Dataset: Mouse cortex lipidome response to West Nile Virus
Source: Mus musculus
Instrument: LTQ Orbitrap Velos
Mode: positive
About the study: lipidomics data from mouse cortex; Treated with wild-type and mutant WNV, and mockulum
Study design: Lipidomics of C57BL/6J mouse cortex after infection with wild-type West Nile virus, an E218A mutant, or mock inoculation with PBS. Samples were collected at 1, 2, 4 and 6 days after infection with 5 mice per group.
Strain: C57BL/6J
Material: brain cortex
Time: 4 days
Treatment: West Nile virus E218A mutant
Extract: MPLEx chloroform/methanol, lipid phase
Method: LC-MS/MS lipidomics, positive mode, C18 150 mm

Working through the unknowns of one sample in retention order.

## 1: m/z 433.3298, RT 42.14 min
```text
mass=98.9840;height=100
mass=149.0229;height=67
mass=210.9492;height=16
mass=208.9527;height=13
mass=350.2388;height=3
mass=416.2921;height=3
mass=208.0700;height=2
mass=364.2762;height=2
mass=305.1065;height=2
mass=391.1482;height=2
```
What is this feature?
Tentative composition C27H45O4+. Much of the strong signal is not assigned to this ion.

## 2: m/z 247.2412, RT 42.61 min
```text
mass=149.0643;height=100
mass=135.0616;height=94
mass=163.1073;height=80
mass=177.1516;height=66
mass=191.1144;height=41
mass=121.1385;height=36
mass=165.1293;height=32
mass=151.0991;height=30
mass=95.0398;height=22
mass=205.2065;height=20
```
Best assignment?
Ion formula C18H31+; adduct and structure open. A better scan would help confirm this. Much of the strong signal is not assigned to this ion.

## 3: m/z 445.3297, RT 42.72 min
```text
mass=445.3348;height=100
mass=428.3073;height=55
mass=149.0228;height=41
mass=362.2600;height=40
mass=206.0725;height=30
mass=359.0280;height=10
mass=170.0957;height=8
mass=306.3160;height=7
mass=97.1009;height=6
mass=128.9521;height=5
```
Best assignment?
Low-mass fragments fit 170.0957 C12H12N+, 97.1009 C7H13+.

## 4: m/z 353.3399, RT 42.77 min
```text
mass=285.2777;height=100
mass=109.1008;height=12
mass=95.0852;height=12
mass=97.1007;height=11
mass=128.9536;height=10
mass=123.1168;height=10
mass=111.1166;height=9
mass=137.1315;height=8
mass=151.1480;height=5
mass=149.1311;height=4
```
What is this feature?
Likely formula C23H44O2 ([M+H]+, ion C23H45O2+).

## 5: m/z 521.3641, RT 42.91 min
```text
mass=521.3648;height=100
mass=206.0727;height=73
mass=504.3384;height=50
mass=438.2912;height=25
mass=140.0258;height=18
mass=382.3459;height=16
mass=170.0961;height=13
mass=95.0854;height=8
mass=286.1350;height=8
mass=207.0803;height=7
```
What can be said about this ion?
Tentative formulas, best first: C34H50ClN2+ (100% of fragment height). Mass differences fit NH3 to 504.3384. Low-mass fragments fit 170.0961 C12H12N+, 95.0854 C7H11+.

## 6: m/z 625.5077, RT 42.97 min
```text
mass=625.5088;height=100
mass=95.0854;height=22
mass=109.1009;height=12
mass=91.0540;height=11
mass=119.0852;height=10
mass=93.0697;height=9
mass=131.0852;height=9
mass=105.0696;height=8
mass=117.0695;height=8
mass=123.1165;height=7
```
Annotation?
Low-mass fragments fit 119.0852 C9H11+, 109.1009 C8H13+, 95.0854 C7H11+, 93.0697 C7H9+, 91.0540 C7H7+.

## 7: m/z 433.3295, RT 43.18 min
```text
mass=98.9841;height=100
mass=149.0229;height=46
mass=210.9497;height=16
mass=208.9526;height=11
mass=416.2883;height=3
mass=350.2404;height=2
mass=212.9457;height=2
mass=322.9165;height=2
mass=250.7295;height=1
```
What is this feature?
Tentative composition C27H45O4+. Much of the strong signal is not assigned to this ion.

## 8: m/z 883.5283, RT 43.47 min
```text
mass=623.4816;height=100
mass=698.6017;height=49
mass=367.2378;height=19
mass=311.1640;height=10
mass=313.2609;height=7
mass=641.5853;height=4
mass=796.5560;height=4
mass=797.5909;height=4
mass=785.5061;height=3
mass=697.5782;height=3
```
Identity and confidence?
Likely the lipid PI 38:6 (C47H79O13P, [M+H]+). A better scan would help confirm this.

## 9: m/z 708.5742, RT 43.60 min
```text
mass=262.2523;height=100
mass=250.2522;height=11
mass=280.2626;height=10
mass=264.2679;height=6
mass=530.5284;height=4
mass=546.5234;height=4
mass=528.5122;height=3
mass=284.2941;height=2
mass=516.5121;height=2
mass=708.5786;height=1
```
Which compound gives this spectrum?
Likely the lipid HexCer 36:2;O2 (C42H79NO8, [M+H-H2O]+).

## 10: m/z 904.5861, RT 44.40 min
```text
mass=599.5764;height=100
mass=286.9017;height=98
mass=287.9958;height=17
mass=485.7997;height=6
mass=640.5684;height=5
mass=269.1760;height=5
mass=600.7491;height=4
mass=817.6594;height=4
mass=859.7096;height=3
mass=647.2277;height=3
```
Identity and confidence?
Tentative composition C47H87NO13P+.

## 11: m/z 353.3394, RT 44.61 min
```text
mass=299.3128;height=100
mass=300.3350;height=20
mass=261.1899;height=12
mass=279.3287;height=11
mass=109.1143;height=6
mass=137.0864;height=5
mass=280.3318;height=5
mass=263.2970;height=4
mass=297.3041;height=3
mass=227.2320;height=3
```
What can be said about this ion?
Tentative composition C23H45O2+. A better scan would help confirm this.

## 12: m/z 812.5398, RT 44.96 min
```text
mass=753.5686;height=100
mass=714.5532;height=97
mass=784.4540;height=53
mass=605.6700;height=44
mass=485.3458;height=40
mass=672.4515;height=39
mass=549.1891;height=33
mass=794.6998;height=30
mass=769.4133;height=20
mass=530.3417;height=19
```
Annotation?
Tentative composition C44H79NO10P+. A better scan would help confirm this.

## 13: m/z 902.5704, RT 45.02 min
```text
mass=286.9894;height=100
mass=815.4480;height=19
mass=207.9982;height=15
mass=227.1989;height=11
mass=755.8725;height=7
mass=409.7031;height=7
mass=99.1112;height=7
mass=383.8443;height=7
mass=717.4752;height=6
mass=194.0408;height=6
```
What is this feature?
Likely the lipid PI 38:5 (C47H81O13P, [M+NH4]+). Another ion of the same compound would help confirm this.

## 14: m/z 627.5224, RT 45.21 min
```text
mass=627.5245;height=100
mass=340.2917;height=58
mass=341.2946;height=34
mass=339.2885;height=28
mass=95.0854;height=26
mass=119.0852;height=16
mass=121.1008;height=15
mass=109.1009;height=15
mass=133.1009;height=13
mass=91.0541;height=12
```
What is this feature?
Low-mass fragments fit 133.1009 C10H13+, 121.1008 C9H13+, 119.0852 C9H11+, 109.1009 C8H13+, 95.0854 C7H11+.

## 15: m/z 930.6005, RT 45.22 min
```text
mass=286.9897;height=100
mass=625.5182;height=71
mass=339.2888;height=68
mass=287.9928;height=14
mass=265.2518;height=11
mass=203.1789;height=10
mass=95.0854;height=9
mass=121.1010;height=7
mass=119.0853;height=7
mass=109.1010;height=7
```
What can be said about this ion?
A weak lead: PI 40:5, C49H85O13P, [M+NH4]+.

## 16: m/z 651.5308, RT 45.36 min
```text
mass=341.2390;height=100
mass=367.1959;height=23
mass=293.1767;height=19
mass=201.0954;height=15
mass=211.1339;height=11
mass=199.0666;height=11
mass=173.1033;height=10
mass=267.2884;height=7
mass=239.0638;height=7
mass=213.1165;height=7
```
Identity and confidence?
Ion formula C43H71O4+; adduct and structure open. A better scan would help confirm this. Much of the strong signal is not assigned to this ion.

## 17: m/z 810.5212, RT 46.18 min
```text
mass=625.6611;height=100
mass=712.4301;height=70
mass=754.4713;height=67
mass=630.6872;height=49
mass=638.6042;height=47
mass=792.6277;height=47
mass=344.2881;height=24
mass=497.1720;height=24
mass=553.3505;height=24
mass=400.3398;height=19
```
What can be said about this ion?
Ion formula C44H77NO10P+; adduct and structure open. A better scan would help confirm this.

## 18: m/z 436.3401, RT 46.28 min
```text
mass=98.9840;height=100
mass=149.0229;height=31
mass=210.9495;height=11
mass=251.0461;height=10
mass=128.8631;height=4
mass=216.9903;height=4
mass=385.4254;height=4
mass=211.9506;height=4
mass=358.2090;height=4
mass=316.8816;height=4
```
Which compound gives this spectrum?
Tentative composition C26H46NO4+. Much of the strong signal is not assigned to this ion.

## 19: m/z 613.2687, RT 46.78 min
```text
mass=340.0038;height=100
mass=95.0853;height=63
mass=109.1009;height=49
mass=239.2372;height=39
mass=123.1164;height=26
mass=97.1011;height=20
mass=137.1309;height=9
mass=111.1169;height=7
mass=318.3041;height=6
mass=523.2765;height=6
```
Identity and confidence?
Tentative formulas, best first: C27H41N4O12+ (68% of fragment height). Low-mass fragments fit 123.1164 C9H15+, 111.1169 C8H15+, 109.1009 C8H13+, 97.1011 C7H13+, 95.0853 C7H11+.

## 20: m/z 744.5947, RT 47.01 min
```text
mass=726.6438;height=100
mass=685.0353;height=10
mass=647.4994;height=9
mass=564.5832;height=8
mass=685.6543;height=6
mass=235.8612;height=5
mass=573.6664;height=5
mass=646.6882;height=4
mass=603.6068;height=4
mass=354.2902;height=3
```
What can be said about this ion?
Tentative composition C42H82NO9+. Another ion of the same compound would help confirm this. Much of the strong signal is not assigned to this ion.

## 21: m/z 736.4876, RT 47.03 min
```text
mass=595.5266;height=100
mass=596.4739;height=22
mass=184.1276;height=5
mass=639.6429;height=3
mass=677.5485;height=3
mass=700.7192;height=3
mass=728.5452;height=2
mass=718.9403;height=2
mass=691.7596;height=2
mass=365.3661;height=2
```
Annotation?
Tentative composition C41H71NO8P+.

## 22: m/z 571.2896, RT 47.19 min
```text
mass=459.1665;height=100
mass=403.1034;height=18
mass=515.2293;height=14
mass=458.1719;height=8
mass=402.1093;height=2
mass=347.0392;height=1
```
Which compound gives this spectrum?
[M+Na]+ of C27H50O7P2; best candidate, uncertain: Belfosdil, CCCCOP(=O)(CC(CCOc1ccccc1)CP(=O)(OCCCC)OCCCC)OCCCC. Likely class: Organic phosphonic acids and derivatives.
Possible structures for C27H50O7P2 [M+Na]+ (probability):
Belfosdil, CCCCOP(=O)(CC(CCOc1ccccc1)CP(=O)(OCCCC)OCCCC)OCCCC 57%
none of these 43%

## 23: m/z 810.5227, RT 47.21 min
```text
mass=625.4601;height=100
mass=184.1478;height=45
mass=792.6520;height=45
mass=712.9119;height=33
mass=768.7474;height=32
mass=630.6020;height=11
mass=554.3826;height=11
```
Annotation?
Tentative composition C44H77NO10P+.

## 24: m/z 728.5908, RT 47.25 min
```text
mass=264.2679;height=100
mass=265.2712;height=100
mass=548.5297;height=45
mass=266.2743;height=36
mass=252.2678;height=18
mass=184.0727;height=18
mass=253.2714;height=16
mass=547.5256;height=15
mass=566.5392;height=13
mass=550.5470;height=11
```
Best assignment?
Mass differences fit C6H10O5 to 566.5392, C6H12O6 to 548.5297.

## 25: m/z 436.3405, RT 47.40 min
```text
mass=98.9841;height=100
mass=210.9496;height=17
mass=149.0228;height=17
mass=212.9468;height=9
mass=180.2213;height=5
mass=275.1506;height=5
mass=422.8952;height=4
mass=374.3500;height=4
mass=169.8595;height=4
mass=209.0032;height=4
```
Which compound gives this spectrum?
Tentative composition C26H46NO4+. Much of the strong signal is not assigned to this ion.

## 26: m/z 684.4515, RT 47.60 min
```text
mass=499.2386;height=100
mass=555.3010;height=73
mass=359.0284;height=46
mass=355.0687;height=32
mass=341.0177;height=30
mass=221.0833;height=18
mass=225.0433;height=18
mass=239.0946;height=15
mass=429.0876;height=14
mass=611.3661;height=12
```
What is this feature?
Reads as siloxane background ion.

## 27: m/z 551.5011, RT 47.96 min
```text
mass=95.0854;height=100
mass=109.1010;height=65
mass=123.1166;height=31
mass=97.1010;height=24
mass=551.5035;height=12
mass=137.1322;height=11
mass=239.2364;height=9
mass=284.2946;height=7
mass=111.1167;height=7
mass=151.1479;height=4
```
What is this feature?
Ion formula C35H67O4+; adduct and structure open. Likely class: Glycerolipids.

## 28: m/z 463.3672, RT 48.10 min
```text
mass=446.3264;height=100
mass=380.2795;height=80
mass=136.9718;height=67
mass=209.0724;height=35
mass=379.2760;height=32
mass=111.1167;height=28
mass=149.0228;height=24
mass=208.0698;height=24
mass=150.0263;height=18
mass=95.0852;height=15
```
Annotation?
Low-mass fragments fit 111.1167 C8H15+, 95.0852 C7H11+.

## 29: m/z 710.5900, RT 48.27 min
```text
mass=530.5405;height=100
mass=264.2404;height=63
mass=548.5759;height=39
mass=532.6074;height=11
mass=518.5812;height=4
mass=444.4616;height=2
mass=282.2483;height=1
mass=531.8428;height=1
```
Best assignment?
Likely formula C42H81NO8 ([M+H-H2O]+, ion C42H80NO7+). A better scan would help confirm this.

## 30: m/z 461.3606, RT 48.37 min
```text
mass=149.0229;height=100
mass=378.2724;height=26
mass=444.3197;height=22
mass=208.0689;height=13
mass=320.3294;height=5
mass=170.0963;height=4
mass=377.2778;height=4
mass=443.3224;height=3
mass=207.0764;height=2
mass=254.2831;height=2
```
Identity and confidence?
Likely formula C29H48O4 ([M+H]+, ion C29H49O4+). Likely class: Benzene and substituted derivatives.
Possible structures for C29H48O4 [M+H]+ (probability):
1-O-decyl 2-O-undecyl benzene-1,2-dicarboxylate, CCCCCCCCCCCOC(=O)c1ccccc1C(=O)OCCCCCCCCCC 16%
CCCCCCCCCCCCCCOC(=O)c1ccccc1C(=O)OC(C(C)C)C(C)C 11%
2-O-heptan-2-yl 1-O-tetradecyl benzene-1,2-dicarboxylate, CCCCCCCCCCCCCCOC(=O)c1ccccc1C(=O)OC(C)CCCCC 9%
CCCCCCCCCCCCCCOC(=O)c1ccccc1C(=O)OC(C)CCC(C)C 5%
1-O-octyl 2-O-tridecyl benzene-1,2-dicarboxylate, CCCCCCCCCCCCCOC(=O)c1ccccc1C(=O)OCCCCCCCC 4%
none of these 55%

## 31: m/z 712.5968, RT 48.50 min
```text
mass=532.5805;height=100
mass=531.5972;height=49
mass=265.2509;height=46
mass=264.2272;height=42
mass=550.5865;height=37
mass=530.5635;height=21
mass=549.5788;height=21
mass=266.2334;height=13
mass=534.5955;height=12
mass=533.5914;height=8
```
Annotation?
A weak lead: HexCer 36:1;O2, C42H81NO8, [M+H-H2O]+. What was isolated is the M+2 isotope of that ion.

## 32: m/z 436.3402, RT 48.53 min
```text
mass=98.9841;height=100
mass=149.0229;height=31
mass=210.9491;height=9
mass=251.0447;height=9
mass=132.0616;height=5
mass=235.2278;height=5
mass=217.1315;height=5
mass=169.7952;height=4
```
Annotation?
Tentative composition C26H46NO4+. Much of the strong signal is not assigned to this ion.

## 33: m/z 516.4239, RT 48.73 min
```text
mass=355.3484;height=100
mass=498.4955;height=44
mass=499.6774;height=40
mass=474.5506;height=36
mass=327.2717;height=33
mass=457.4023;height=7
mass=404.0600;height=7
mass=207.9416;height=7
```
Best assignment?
Ion formula C29H58NO6+; adduct and structure open. A better scan would help confirm this.

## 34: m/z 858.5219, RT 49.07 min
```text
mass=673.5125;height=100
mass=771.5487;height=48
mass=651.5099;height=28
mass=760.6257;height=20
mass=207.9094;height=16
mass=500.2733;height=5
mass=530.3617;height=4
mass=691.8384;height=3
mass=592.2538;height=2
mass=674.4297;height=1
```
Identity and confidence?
Ion formula C46H78NNaO10P+; adduct and structure open. Another ion of the same compound would help confirm this.
